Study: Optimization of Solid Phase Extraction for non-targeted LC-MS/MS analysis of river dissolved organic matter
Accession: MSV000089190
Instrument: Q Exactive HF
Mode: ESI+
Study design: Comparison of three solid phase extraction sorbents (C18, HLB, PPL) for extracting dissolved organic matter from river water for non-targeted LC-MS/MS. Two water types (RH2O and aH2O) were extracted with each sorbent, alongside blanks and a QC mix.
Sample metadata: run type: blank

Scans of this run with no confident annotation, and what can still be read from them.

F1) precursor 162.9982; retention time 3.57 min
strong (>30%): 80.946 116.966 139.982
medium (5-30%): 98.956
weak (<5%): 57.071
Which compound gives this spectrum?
Likely inorganic or metal-containing ion. Confidence 0.80.

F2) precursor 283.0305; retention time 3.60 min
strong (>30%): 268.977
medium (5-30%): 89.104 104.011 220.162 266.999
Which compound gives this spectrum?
Likely inorganic or metal-containing ion. This scan alone may not settle the call. Confidence 0.78.

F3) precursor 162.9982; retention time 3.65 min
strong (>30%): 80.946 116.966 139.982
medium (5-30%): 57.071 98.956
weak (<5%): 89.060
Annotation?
Likely inorganic or metal-containing ion. Confidence 0.80.

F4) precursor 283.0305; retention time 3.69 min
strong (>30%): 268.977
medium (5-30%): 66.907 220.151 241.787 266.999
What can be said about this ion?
Likely inorganic or metal-containing ion. Confidence 0.65.

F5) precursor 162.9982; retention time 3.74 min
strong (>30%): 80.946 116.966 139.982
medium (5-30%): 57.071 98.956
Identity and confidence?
Likely inorganic or metal-containing ion. Confidence 0.80.

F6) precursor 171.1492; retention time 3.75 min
strong (>30%): 72.045 [C3H6NO+ (loss of C6H13N)] 89.071 [C3H9N2O+ (loss of C6H10)] 148.977 171.149 [C9H19N2O+ (precursor)]
medium (5-30%): 55.055 [C4H7+ (loss of C5H12N2O)] 83.086 [C6H11+ (loss of C3H8N2O)] 89.940 107.951 125.961 130.966
What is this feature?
Ion C9H19N2O+, likely [M+H]+ of C9H18N2O; structure open. Confidence 0.89.
Chance of each structure for C9H18N2O [M+H]+: 3-Cyclohexyl-1,1-dimethylurea, CN(C)C(=O)NC1CCCCC1 (0.23); none of these (0.77)

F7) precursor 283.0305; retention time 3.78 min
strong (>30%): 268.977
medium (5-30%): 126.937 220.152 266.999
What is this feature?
Likely inorganic or metal-containing ion. Confidence 0.65.

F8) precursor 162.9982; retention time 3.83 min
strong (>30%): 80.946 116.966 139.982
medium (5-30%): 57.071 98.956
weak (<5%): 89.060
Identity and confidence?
Likely inorganic or metal-containing ion. Confidence 0.80.

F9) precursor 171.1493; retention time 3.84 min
strong (>30%): 72.045 [C3H6NO+ (loss of C6H13N)] 89.071 [C3H9N2O+ (loss of C6H10)] 148.977 171.149 [C9H19N2O+ (precursor)]
medium (5-30%): 55.055 [C4H7+ (loss of C5H12N2O)] 83.086 [C6H11+ (loss of C3H8N2O)] 89.940 107.951 125.961 130.966
weak (<5%): 142.057 166.988
What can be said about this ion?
Ion C9H19N2O+, likely [M+H]+ of C9H18N2O; structure open. Confidence 0.89.
Chance of each structure for C9H18N2O [M+H]+: 3-Cyclohexyl-1,1-dimethylurea, CN(C)C(=O)NC1CCCCC1 (0.23); none of these (0.77)

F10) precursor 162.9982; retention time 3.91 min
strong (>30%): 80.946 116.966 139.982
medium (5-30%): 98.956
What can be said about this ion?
Likely inorganic or metal-containing ion. Confidence 0.80.

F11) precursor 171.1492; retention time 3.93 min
strong (>30%): 72.045 [C3H6NO+ (loss of C6H13N)] 89.071 [C3H9N2O+ (loss of C6H10)] 148.977 171.149 [C9H19N2O+ (precursor)]
medium (5-30%): 55.055 [C4H7+ (loss of C5H12N2O)] 83.086 [C6H11+ (loss of C3H8N2O)] 89.940 107.951 130.966
weak (<5%): 69.071 125.961
Identity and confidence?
Ion C9H19N2O+, likely [M+H]+ of C9H18N2O; structure open. Confidence 0.88.
Chance of each structure for C9H18N2O [M+H]+: 3-Cyclohexyl-1,1-dimethylurea, CN(C)C(=O)NC1CCCCC1 (0.50); none of these (0.50)

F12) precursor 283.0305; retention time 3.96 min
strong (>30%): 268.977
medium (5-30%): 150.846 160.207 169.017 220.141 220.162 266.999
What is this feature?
Likely inorganic or metal-containing ion. This scan alone may not settle the call. Confidence 0.78.

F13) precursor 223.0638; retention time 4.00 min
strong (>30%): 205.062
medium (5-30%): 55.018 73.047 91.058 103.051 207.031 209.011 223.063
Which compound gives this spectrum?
Low-mass fragments fit 55.018 C3H3O+.

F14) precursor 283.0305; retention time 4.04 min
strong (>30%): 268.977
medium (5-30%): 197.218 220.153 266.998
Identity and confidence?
Likely inorganic or metal-containing ion. This scan alone may not settle the call. Confidence 0.78.

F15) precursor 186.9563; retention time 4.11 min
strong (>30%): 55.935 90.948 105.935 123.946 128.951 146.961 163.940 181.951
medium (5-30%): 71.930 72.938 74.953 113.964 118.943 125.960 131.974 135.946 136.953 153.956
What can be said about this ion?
Likely inorganic or metal-containing ion. Confidence 0.80.

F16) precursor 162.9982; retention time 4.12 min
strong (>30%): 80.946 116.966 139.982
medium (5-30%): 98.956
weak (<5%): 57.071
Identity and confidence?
Likely inorganic or metal-containing ion. Confidence 0.80.

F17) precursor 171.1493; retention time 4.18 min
strong (>30%): 72.045 [C3H6NO+ (loss of C6H13N)] 89.071 [C3H9N2O+ (loss of C6H10)] 148.977 171.149 [C9H19N2O+ (precursor)]
medium (5-30%): 55.055 [C4H7+ (loss of C5H12N2O)] 83.086 [C6H11+ (loss of C3H8N2O)] 89.940 107.951 125.961 130.966
weak (<5%): 61.060 111.946
Annotation?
Ion C9H19N2O+, likely [M+H]+ of C9H18N2O; structure open. Confidence 0.89.
Chance of each structure for C9H18N2O [M+H]+: 3-Cyclohexyl-1,1-dimethylurea, CN(C)C(=O)NC1CCCCC1 (0.23); none of these (0.77)

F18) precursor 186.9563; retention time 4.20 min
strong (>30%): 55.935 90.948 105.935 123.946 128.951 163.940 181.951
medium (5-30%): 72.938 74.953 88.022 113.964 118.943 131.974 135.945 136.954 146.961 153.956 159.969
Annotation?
Likely inorganic or metal-containing ion. Confidence 0.80.

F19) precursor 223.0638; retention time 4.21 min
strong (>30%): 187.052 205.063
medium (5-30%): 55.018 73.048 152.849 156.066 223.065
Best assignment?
Low-mass fragments fit 55.018 C3H3O+.

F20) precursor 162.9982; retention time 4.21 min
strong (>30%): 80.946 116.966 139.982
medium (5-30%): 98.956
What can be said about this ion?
Likely inorganic or metal-containing ion. Confidence 0.80.

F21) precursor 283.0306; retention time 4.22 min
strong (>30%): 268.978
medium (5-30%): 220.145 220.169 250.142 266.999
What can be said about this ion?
Likely inorganic or metal-containing ion. This scan alone may not settle the call. Confidence 0.78.

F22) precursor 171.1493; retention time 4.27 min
strong (>30%): 72.045 [C3H6NO+ (loss of C6H13N)] 89.071 [C3H9N2O+ (loss of C6H10)] 148.977 171.149 [C9H19N2O+ (precursor)]
medium (5-30%): 55.055 [C4H7+ (loss of C5H12N2O)] 83.086 [C6H11+ (loss of C3H8N2O)] 89.940 107.950 125.961 130.966
What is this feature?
Ion C9H19N2O+, likely [M+H]+ of C9H18N2O; structure open. Confidence 0.88.
Chance of each structure for C9H18N2O [M+H]+: 3-Cyclohexyl-1,1-dimethylurea, CN(C)C(=O)NC1CCCCC1 (0.49); none of these (0.51)

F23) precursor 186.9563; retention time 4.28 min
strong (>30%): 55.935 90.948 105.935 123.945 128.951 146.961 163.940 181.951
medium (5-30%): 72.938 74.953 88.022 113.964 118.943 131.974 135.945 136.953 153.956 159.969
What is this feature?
Likely inorganic or metal-containing ion. Confidence 0.80.

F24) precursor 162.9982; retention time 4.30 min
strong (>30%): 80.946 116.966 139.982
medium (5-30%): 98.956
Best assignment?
Likely inorganic or metal-containing ion. Confidence 0.80.

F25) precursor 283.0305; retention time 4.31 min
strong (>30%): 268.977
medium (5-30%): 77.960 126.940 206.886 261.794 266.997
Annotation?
Likely inorganic or metal-containing ion. Confidence 0.65.
